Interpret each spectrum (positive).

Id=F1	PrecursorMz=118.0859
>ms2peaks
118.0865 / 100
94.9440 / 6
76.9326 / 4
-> Tentative composition C5H12NO2+. Observed at 446 s.

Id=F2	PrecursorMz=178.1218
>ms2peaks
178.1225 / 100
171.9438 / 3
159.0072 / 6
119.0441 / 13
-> Tentative composition C11H16NO+. Observed at 518 s.

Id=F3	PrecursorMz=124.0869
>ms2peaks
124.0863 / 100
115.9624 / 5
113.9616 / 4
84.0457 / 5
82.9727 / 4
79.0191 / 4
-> Tentative composition C6H10N3+. Observed at 419 s.

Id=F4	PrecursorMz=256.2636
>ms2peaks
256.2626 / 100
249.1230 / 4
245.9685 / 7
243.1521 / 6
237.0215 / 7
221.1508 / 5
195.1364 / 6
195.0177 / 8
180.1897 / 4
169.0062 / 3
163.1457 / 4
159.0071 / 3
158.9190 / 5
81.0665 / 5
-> Tentative composition C16H34NO+. A better scan would help confirm this. Observed at 391 s.

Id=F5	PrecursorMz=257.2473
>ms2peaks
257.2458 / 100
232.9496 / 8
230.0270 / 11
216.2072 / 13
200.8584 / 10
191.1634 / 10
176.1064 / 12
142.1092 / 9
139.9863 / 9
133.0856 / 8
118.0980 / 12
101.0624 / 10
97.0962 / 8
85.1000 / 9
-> Likely formula C16H32O2 ([M+H]+, ion C16H33O2+). Observed at 464 s.

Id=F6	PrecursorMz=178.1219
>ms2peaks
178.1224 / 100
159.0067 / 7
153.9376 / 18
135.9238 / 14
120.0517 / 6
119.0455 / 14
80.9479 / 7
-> Ion formula C11H16NO+; adduct and structure open. A better scan would help confirm this. Observed at 485 s.

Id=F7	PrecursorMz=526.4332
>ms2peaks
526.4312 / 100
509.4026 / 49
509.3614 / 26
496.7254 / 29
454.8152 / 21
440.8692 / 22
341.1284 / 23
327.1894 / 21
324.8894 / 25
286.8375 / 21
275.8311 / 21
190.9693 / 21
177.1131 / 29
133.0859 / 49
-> Not annotated. Observed at 384 s.

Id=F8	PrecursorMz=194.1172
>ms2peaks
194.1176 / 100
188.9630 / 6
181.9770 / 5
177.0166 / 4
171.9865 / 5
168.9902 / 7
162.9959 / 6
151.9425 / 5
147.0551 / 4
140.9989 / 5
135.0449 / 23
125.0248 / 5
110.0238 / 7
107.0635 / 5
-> Likely formula C11H15NO2 ([M+H]+, ion C11H16NO2+). Observed at 366 s.

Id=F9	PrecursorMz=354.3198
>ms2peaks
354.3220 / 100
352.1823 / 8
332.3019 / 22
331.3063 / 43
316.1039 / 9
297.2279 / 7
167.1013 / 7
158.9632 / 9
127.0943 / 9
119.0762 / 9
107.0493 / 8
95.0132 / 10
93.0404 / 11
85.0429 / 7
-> No annotation. Observed at 507 s.

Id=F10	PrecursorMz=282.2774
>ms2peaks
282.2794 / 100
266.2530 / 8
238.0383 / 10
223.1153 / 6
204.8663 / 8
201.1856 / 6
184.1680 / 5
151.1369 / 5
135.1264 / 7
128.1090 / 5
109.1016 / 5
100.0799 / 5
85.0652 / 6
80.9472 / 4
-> Ion formula C18H36NO+; adduct and structure open. A better scan would help confirm this. Observed at 412 s.

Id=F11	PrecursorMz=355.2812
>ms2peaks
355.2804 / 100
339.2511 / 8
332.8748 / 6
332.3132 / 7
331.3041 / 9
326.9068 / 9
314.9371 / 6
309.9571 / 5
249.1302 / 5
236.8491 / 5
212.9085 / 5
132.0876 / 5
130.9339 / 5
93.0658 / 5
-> Tentative composition C21H39O4+. A better scan would help confirm this. Observed at 376 s.

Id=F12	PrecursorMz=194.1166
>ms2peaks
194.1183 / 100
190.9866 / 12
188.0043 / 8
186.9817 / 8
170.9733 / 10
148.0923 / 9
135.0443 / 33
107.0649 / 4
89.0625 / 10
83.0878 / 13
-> Tentative composition C11H16NO2+. Observed at 400 s.

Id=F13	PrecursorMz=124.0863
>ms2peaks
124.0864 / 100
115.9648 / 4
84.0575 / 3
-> Ion formula C6H10N3+; adduct and structure open. A better scan would help confirm this. Observed at 547 s.

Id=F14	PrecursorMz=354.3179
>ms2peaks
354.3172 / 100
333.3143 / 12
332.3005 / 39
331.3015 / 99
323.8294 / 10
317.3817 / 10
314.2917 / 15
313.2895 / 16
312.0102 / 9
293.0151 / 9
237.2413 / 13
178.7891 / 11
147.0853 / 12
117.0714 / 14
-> Unknown. Observed at 537 s.

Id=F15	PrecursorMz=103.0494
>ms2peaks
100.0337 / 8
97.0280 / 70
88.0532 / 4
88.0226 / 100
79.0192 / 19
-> Tentative composition C3H7N2O2+. A better scan would help confirm this. Some main peaks are unassigned, so the spectrum may be mixed. Observed at 399 s.

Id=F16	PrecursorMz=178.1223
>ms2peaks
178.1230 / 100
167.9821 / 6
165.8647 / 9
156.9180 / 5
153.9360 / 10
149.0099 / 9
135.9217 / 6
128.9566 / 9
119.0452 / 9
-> Tentative composition C11H16NO+. Observed at 452 s.

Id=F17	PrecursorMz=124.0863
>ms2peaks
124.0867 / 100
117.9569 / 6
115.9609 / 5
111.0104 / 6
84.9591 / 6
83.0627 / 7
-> Tentative composition C6H10N3+. Observed at 452 s.

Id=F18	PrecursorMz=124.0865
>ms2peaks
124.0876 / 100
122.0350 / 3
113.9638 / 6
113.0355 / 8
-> Likely formula C6H9N3 ([M+H]+, ion C6H10N3+). Observed at 369 s.

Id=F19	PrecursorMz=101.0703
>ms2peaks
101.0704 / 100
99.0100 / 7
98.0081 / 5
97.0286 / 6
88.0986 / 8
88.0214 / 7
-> Tentative composition C4H9N2O+. Observed at 542 s.

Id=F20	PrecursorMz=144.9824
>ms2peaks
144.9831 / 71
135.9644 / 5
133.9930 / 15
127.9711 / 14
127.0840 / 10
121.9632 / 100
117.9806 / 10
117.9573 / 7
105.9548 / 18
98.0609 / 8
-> Tentative composition C5H2N2NaS+. Some main peaks are unassigned, so the spectrum may be mixed. Observed at 558 s.

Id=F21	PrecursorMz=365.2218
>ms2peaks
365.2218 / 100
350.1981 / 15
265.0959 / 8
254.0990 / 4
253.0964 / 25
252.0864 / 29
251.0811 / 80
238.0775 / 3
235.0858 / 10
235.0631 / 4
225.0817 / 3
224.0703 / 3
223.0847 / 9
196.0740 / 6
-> [M+H]+ of C23H28N2O2; a weak lead is 1-(methylamino)-4-(octylamino)anthracene-9,10-dione, CCCCCCCCNc1ccc(NC)c2c1C(=O)c1ccccc1C2=O or something close to it. Estimated probability 0.52. Observed at 492 s.
Peak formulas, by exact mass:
196.0740 C13H10NO+
223.0847 C14H11N2O+
235.0858 C15H11N2O+
251.0811 C15H11N2O2+
253.0964 C15H13N2O2+
265.0959 C16H13N2O2+
350.1981 C22H26N2O2+•
365.2218 C23H29N2O2+ (precursor)
Ranked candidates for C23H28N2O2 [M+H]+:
0.19 1-(methylamino)-4-(octylamino)anthracene-9,10-dione, CCCCCCCCNc1ccc(NC)c2c1C(=O)c1ccccc1C2=O
0.19 1-(2-ethylhexylamino)-4-(methylamino)anthracene-9,10-dione, CCCCC(CC)CNc1ccc(NC)c2c1C(=O)c1ccccc1C2=O
0.62 none of these

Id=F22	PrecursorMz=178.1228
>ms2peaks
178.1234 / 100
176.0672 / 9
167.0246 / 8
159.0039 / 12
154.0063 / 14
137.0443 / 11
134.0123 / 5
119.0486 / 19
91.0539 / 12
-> Ion formula C11H16NO+; adduct and structure open. Observed at 422 s.

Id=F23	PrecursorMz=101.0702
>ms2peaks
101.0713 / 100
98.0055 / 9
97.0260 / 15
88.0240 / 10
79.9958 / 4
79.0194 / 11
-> Tentative composition C4H9N2O+. A better scan would help confirm this. Observed at 474 s.

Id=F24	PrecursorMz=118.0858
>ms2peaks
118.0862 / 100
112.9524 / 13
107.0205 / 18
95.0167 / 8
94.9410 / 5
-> Ion formula C5H12NO2+; adduct and structure open. Observed at 534 s.

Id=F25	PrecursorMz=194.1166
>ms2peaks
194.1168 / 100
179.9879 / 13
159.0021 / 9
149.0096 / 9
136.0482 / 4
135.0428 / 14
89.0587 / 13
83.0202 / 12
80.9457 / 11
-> Tentative composition C11H16NO2+. Observed at 432 s.

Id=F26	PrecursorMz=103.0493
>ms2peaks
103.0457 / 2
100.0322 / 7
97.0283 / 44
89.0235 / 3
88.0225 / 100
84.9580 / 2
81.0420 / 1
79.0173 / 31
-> Tentative composition C3H7N2O2+. A better scan would help confirm this. Some main peaks are unassigned, so the spectrum may be mixed. Observed at 355 s.

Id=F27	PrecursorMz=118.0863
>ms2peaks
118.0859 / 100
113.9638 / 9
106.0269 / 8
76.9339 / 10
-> Ion formula C5H12NO2+; adduct and structure open. Observed at 400 s.

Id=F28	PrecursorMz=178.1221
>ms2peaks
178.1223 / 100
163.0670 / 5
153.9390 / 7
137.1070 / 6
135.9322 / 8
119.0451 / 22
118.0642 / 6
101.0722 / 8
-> Ion formula C11H16NO+; adduct and structure open. A better scan would help confirm this. Observed at 550 s.

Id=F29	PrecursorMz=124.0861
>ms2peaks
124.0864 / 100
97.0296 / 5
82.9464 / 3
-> Tentative composition C6H10N3+. A better scan would help confirm this. Observed at 515 s.

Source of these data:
Organism or sample type: Mus musculus
Acquired on: maXis
Run details: health: autism spectrum disorder model
Project: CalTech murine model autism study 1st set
